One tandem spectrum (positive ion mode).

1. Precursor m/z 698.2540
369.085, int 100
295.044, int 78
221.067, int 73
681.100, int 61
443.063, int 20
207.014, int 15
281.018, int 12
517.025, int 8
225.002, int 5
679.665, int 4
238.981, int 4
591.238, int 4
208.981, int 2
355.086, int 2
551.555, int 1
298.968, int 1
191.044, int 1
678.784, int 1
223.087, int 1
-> Likely siloxane background ion. A better scan would help confirm this. RT 1388 s.

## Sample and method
Instrument: LTQ Velos ETD
Sample: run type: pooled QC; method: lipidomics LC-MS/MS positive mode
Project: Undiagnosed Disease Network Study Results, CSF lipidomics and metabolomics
